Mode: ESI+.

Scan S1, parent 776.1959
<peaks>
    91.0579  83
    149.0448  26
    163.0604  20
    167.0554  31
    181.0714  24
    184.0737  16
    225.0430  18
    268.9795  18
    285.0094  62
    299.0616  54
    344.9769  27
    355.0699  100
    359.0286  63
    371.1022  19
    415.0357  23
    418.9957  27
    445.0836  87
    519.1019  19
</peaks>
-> Reads as siloxane background ion. Elutes at 6.2 min.

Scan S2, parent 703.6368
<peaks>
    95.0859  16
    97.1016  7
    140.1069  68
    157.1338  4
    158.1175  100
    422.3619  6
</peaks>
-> Low-mass fragments fit 97.1016 C7H13+, 95.0859 C7H11+. Ranked ion formulas (unconfirmed): C44H83N2O4+ (score 0.14, explains 95%). Elutes at 6.4 min.

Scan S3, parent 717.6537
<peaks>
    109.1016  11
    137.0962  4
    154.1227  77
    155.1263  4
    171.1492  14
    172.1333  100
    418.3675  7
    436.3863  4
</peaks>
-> Low-mass fragments fit 109.1016 C8H13+. Ranked ion formulas (unconfirmed): C45H85N2O4+ (score 0.17, explains 89%). Elutes at 6.9 min.

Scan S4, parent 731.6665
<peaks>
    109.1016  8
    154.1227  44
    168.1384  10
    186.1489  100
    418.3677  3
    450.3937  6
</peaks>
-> Ranked ion formulas (unconfirmed): C46H87N2O4+ (score 0.63, explains 95%). If C46H87N2O4+: fragment formulas: 450.3937 C28H52NO3+, 186.1489 C10H20NO2+, 168.1384 C10H18NO+, 154.1227 C9H16NO+, 109.1016 C8H13+. Elutes at 6.2 min.

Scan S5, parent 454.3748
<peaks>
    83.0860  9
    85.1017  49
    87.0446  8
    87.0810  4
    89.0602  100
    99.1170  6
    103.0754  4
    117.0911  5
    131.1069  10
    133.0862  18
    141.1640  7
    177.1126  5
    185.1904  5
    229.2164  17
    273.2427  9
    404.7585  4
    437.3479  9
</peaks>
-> [M+NH4]+ of C23H48O7; a weak lead is CCCCCCCCCCCOCCOCCOCCOCCOCCOCCO or something close to it. Likely class: Organooxygen compounds. Elutes at 6.0 min.
Annotated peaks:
- 83.0860 C6H11+
- 85.1017 C6H13+
- 87.0446 C4H7O2+
- 89.0602 C4H9O2+
- 99.1170 C7H15+
- 103.0754 C5H11O2+
- 117.0911 C6H13O2+
- 131.1069 C7H15O2+
- 133.0862 C6H13O3+
- 141.1640 C10H21+
- 177.1126 C8H17O4+
- 185.1904 C12H25O+
- 229.2164 C14H29O2+
- 437.3479 C23H49O7+

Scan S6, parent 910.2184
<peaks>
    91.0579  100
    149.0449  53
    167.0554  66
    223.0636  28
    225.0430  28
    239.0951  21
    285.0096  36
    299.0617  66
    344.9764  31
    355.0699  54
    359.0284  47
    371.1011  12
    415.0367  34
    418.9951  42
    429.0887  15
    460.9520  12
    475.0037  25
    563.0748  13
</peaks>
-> Reads as siloxane background ion. Elutes at 6.2 min.

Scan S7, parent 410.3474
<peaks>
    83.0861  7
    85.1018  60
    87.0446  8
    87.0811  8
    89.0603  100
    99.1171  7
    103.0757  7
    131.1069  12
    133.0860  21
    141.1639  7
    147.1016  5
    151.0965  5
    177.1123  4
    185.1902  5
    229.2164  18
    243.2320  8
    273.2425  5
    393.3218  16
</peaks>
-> [M+NH4]+ of C21H44O6; a weak lead is 2-[2-[2-[2-(2-undecoxyethoxy)ethoxy]ethoxy]ethoxy]ethanol, CCCCCCCCCCCOCCOCCOCCOCCOCCO or something close to it. Likely class: Organooxygen compounds. Elutes at 6.0 min.
Annotated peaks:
- 83.0861 C6H11+
- 85.1018 C6H13+
- 87.0446 C4H7O2+
- 87.0811 C5H11O+
- 99.1171 C7H15+
- 103.0757 C5H11O2+
- 131.1069 C7H15O2+
- 141.1639 C10H21+
- 147.1016 C7H15O3+
- 151.0965 C6H15O4+
- 185.1902 C12H25O+
- 393.3218 C21H45O6+

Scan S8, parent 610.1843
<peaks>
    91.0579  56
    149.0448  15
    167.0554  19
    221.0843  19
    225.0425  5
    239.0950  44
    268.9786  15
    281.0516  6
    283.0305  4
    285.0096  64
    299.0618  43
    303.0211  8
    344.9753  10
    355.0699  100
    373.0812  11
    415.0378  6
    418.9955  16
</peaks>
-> Reads as siloxane background ion. Elutes at 6.8 min.

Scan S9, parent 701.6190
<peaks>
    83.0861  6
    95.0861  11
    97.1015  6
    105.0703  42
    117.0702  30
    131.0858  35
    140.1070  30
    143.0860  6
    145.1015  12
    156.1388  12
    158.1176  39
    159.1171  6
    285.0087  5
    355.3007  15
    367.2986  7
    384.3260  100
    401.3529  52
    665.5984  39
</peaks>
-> [M+H]+ of C44H80N2O4; a weak lead is CCCCCCC(O)CCCCCCCCCCC(=O)NCc1cccc(CNC(=O)CCCCCCCCCCC(O)CCCCCC)c1 or something close to it. Elutes at 7.2 min.
Annotated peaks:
- 83.0861 C6H11+
- 95.0861 C7H11+
- 97.1015 C7H13+
- 105.0703 C8H9+
- 117.0702 C9H9+
- 131.0858 C10H11+
- 140.1070 C8H14NO+
- 143.0860 C11H11+
- 145.1015 C11H13+
- 156.1388 C9H18NO+
- 158.1176 C8H16NO2+
- 159.1171 C12H15+
- 355.3007 C25H39O+
- 384.3260 C26H42NO+
- 401.3529 C26H45N2O+
- 665.5984 C44H77N2O2+
Ranked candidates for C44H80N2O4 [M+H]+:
- CCCCCCC(O)CCCCCCCCCCC(=O)NCc1cccc(CNC(=O)CCCCCCCCCCC(O)CCCCCC)c1 (0.51)
- other (0.49)

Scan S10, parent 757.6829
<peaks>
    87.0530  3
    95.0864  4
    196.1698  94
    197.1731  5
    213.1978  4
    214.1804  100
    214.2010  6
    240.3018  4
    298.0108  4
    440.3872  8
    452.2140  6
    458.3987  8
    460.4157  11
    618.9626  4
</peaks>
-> Ranked ion formulas (unconfirmed): C48H89N2O4+ (score 0.44, explains 64%). Elutes at 7.6 min.

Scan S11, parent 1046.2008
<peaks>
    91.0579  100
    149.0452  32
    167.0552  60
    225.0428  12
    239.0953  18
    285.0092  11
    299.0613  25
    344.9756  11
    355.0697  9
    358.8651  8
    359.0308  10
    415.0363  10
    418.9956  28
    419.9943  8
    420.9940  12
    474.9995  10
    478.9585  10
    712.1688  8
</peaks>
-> Reads as siloxane background ion. Elutes at 6.0 min.

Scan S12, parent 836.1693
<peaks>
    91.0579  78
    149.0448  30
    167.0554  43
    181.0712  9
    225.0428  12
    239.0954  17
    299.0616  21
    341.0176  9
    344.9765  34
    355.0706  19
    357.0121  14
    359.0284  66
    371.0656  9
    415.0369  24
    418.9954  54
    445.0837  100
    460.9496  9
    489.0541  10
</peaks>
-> Reads as siloxane background ion. Elutes at 6.2 min.

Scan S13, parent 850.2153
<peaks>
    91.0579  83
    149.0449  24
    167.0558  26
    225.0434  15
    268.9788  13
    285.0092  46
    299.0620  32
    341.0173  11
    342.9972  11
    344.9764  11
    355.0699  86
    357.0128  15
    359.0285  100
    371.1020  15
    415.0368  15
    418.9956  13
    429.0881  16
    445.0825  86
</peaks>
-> Reads as siloxane background ion. Elutes at 7.5 min.

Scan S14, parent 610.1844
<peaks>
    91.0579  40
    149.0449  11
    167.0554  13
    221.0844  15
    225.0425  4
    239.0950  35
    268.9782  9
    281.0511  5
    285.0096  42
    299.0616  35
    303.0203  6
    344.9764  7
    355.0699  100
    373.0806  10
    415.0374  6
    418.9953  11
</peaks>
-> Reads as siloxane background ion. Elutes at 6.3 min.

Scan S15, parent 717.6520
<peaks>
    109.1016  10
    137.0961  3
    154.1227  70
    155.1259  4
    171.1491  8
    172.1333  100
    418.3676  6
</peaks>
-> Ranked ion formulas (unconfirmed): C45H85N2O4+ (score 0.71, explains 90%). If C45H85N2O4+: fragment formulas: 418.3676 C27H48NO2+, 172.1333 C9H18NO2+, 171.1491 C9H19N2O+, 154.1227 C9H16NO+, 109.1016 C8H13+. Elutes at 7.5 min.

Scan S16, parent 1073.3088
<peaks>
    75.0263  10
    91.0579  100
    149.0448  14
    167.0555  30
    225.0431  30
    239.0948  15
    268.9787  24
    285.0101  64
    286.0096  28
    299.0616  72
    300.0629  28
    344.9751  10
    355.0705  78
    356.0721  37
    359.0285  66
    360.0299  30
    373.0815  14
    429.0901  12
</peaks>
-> Reads as siloxane background ion. Elutes at 7.8 min.

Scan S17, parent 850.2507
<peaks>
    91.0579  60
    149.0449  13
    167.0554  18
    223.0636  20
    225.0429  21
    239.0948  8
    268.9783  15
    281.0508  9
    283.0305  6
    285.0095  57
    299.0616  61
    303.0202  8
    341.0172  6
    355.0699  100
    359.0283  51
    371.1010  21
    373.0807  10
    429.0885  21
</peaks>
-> Reads as siloxane background ion. Elutes at 6.2 min.

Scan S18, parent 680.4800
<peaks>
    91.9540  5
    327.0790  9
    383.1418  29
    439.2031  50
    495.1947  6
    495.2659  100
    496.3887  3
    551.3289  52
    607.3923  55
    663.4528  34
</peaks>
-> Likely Tris(2,4-di-tert-butylphenyl)phosphate, CC(C)(C)c1ccc(OP(=O)(Oc2ccc(C(C)(C)C)cc2C(C)(C)C)Oc2ccc(C(C)(C)C)cc2C(C)(C)C)c(C(C)(C)C)c1 (C42H63O4P, [M+NH4]+). Likely class: Organic phosphoric acids and derivatives. Elutes at 7.2 min.
Annotated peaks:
- 327.0790 C18H16O4P+
- 383.1418 C22H24O4P+
- 439.2031 C26H32O4P+
- 495.2659 C30H40O4P+
- 551.3289 C34H48O4P+
- 607.3923 C38H56O4P+
- 663.4528 C42H64O4P+
Ranked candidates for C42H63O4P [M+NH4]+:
- Tris(2,4-di-tert-butylphenyl)phosphate, CC(C)(C)c1ccc(OP(=O)(Oc2ccc(C(C)(C)C)cc2C(C)(C)C)Oc2ccc(C(C)(C)C)cc2C(C)(C)C)c(C(C)(C)C)c1 (0.84)
- other (0.16)

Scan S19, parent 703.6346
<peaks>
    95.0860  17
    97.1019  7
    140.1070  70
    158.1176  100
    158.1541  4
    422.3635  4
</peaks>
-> Ranked ion formulas (unconfirmed): C44H83N2O4+ (score 0.73, explains 88%). If C44H83N2O4+: fragments: 422.3635 C26H48NO3+, 158.1541 C9H20NO+, 158.1176 C8H16NO2+, 140.1070 C8H14NO+, 97.1019 C7H13+, 95.0860 C7H11+. Elutes at 7.0 min.

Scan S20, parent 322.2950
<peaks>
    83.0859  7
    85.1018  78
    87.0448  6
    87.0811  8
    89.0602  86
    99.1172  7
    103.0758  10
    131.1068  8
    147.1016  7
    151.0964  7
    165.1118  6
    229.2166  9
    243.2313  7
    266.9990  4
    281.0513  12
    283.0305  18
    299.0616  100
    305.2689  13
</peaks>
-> Precursor loses NH3 to 305.2689. Low-mass fragments fit 103.0758 C5H11O2+, 99.1172 C7H15+, 89.0602 C4H9O2+, 87.0811 C5H11O+, 87.0448 C4H7O2+, 85.1018 C6H13+, 83.0859 C6H11+. Elutes at 6.1 min.

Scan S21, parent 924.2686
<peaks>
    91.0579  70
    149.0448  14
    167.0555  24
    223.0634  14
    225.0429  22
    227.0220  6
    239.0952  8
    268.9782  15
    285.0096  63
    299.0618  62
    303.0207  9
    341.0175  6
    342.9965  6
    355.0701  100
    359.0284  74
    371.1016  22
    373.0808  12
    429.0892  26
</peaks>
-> Reads as siloxane background ion. Elutes at 7.7 min.

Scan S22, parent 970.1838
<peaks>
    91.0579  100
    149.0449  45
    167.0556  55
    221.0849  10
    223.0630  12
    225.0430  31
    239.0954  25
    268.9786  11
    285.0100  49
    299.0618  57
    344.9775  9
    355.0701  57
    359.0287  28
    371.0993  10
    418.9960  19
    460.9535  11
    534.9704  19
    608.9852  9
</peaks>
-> Reads as siloxane background ion. Elutes at 6.1 min.

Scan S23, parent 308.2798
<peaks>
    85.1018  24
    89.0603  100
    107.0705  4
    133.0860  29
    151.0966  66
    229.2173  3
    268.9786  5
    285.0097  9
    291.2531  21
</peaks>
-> [M+NH4]+ of C16H34O4; a weak lead is 2-[2-(2-decoxyethoxy)ethoxy]ethanol, CCCCCCCCCCOCCOCCOCCO or something close to it. Likely class: Organooxygen compounds. Elutes at 5.9 min.
Annotated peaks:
- 85.1018 C6H13+
- 107.0705 C4H11O3+
- 151.0966 C6H15O4+
- 291.2531 C16H35O4+
Ranked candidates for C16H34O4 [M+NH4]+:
- 2-[2-(2-decoxyethoxy)ethoxy]ethanol, CCCCCCCCCCOCCOCCOCCO (0.56)
- 2-[2-[2-(8-methylnonoxy)ethoxy]ethoxy]ethanol, CC(C)CCCCCCCOCCOCCOCCO (0.11)
- other (0.33)

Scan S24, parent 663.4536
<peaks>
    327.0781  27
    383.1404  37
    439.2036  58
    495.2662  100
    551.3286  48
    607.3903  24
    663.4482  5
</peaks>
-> Likely Tris(2,4-di-tert-butylphenyl)phosphate, CC(C)(C)c1ccc(OP(=O)(Oc2ccc(C(C)(C)C)cc2C(C)(C)C)Oc2ccc(C(C)(C)C)cc2C(C)(C)C)c(C(C)(C)C)c1 (C42H63O4P, [M+H]+). Likely class: Organic phosphoric acids and derivatives. Elutes at 7.3 min.
Annotated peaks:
- 327.0781 C18H16O4P+
- 383.1404 C22H24O4P+
- 439.2036 C26H32O4P+
- 495.2662 C30H40O4P+
- 551.3286 C34H48O4P+
- 607.3903 C38H56O4P+
- 663.4482 precursor
Ranked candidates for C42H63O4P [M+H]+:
- Tris(2,4-di-tert-butylphenyl)phosphate, CC(C)(C)c1ccc(OP(=O)(Oc2ccc(C(C)(C)C)cc2C(C)(C)C)Oc2ccc(C(C)(C)C)cc2C(C)(C)C)c(C(C)(C)C)c1 (0.77)
- tris(3,5-ditert-butylphenyl) phosphate, CC(C)(C)c1cc(OP(=O)(Oc2cc(C(C)(C)C)cc(C(C)(C)C)c2)Oc2cc(C(C)(C)C)cc(C(C)(C)C)c2)cc(C(C)(C)C)c1 (0.04)
- other (0.19)

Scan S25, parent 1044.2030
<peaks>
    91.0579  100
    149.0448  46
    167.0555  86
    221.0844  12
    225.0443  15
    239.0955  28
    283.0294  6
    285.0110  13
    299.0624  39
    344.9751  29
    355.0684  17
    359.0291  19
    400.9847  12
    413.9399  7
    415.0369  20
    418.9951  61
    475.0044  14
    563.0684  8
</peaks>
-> Reads as siloxane background ion. Elutes at 6.2 min.

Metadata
Acquired on: Q Exactive
Preparation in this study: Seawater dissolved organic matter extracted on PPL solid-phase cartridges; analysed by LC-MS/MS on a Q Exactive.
Run type: pooled QC
Dataset: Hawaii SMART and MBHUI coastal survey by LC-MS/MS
